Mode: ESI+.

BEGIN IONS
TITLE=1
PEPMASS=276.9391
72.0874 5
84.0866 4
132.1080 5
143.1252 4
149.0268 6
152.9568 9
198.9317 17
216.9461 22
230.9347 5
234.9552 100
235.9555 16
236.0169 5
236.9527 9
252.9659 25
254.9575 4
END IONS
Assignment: Reads as inorganic or metal-containing ion. Retention 97 s.

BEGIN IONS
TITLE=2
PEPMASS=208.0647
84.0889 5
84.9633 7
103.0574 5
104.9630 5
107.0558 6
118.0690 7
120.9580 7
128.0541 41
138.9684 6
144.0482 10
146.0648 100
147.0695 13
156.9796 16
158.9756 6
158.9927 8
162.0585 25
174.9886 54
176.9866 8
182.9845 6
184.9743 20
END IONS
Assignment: C7H14NO4S+; most likely C7H13NO4S as [M+H]+. No structure assigned. Class: Carboxylic acids and derivatives. A better scan would help confirm this. Retention 98 s.
Assigned peaks: 162.0585 = C6H12NO2S+ (loss of CH2O2); 146.0648 = C6H12NOS+ (loss of CH2O3); 144.0482 = C6H10NOS+ (loss of CH2O2 + H2O); 128.0541 = C6H10NS+ (loss of CH4O4); 118.0690 = C5H12NS+ (loss of C2H2O4); 103.0574 = C5H11S+ (loss of C2H3NO4)

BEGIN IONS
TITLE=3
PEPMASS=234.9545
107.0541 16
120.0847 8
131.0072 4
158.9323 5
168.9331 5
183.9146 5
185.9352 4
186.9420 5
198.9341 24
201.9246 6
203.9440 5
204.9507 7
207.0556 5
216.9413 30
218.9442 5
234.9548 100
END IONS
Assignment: Reads as inorganic or metal-containing ion. Retention 101 s.

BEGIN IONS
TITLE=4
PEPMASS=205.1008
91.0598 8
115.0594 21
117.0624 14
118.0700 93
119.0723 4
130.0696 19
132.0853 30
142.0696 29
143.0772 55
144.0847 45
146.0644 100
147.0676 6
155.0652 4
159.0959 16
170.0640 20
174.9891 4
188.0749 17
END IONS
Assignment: C11H13N2O2+; most likely C11H12N2O2 as [M+H]+. No structure assigned. Some main peaks are unassigned, so the spectrum may be mixed. Retention 112 s.

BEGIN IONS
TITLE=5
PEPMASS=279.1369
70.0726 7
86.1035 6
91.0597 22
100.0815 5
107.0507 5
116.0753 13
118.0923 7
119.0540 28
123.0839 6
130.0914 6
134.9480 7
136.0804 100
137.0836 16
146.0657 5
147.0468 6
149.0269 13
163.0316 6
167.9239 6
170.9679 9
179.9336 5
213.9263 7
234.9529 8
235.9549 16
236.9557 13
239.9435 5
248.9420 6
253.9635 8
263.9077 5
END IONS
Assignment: Ion formula probably C14H19N2O4+. A better scan would help confirm this. Some main peaks are unassigned, so the spectrum may be mixed. Retention 117 s.

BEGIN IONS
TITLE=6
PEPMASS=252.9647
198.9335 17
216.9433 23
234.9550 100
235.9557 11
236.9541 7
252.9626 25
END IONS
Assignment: Reads as inorganic or metal-containing ion. Retention 128 s.

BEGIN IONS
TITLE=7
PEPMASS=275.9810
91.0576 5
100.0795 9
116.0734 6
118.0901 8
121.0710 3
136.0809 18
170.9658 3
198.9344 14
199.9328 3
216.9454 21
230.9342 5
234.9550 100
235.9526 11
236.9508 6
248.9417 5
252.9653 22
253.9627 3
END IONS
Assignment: Reads as inorganic or metal-containing ion. Retention 129 s.

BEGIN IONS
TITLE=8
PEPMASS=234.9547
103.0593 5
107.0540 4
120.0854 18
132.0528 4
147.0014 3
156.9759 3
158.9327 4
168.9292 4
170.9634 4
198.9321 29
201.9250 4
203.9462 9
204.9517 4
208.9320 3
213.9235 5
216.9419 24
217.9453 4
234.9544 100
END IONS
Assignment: Reads as inorganic or metal-containing ion. Retention 132 s.

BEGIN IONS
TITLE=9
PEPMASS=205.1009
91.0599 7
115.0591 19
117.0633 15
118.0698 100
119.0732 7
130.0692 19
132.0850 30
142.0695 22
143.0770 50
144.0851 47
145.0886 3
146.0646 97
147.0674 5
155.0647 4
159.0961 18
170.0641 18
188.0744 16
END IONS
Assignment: C11H13N2O2+; most likely C11H12N2O2 as [M+H]+. No structure assigned. Some main peaks are unassigned, so the spectrum may be mixed. Retention 135 s.

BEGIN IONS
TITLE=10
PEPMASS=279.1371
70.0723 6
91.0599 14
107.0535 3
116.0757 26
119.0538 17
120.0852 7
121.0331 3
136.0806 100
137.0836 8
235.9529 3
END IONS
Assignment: The ion is C14H19N2O4+. A better scan would help confirm this. Some main peaks are unassigned, so the spectrum may be mixed. Retention 143 s.

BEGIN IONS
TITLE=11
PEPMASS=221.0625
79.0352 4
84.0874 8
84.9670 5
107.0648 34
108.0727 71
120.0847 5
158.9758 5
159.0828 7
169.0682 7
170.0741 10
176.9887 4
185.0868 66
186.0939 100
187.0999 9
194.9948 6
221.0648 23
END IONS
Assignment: Ion formula probably C9H15Cl2N2+. A better scan would help confirm this. Retention 144 s.
Assigned peaks: 185.0868 = C9H14ClN2+ (loss of HCl); 170.0741 = C9H13ClN+ (loss of H2ClN)

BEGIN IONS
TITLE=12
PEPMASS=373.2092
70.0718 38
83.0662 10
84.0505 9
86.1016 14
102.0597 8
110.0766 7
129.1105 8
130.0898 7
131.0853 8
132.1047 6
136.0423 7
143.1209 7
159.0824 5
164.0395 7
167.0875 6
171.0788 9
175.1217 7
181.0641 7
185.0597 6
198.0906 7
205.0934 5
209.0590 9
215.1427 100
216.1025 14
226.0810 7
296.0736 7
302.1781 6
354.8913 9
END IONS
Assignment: Ion formula probably C16H29N4O6+. Another ion of the same compound would help confirm this. Retention 148 s.
Assigned peaks: 216.1025 = C13H14NO2+ (loss of C3H15N3O4); 205.0934 = C6H13N4O4+ (loss of C10H16O2); 171.0788 = C7H11N2O3+; 167.0875 = C13H11+; 159.0824 = C11H11O+; 131.0853 = C10H11+

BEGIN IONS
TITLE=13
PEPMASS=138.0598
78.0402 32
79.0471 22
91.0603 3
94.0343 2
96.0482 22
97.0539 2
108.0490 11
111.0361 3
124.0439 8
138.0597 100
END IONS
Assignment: Precursor loses CH2O to 108.0490, C2H2O to 96.0482. Retention 151 s.

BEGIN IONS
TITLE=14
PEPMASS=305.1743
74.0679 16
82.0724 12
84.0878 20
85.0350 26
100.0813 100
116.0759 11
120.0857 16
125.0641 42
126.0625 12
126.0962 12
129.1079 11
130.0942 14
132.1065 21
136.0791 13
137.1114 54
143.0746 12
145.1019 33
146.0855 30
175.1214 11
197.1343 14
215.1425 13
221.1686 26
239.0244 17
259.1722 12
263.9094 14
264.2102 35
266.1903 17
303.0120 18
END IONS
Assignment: Ion formula probably C13H25N2O6+. A better scan would help confirm this. Some main peaks are unassigned, so the spectrum may be mixed. Retention 152 s.

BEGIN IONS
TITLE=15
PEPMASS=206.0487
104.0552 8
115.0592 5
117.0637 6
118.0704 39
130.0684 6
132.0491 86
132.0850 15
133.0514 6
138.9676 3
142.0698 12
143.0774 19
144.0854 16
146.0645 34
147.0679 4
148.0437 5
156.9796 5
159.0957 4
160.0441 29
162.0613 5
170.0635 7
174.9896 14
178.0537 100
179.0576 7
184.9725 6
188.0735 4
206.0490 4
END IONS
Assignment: C7H12NO4S+; most likely C7H11NO4S as [M+H]+. No structure assigned. A better scan would help confirm this. Retention 155 s.
Assigned peaks: 206.0490 = C7H12NO4S+ precursor; 178.0537 = C6H12NO3S+ (loss of CO); 160.0441 = C6H10NO2S+ (loss of CH2O2); 148.0437 = C5H10NO2S+ (loss of C2H2O2); 132.0491 = C5H10NOS+ (loss of C2H2O3); 118.0704 = C5H12NS+ (loss of C2O4); 115.0592 = C6H11S+ (loss of CHNO4)

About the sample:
Sample origin: Mus musculus
MS platform: impact
Preparation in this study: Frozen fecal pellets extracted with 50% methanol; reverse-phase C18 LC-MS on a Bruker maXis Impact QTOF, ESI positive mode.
Extract: 50% methanol
Material: feces
Infection phase: post
Treatment: uninfected control
Method: LC-MS C18 positive ESI, maXis Impact
Health: healthy
Time: day 21 post-infection
Latitude and longitude as deposited: 32.84 N, 117.26 W
Keywords: Chagas, fecal, Trypanosoma cruzi
MassIVE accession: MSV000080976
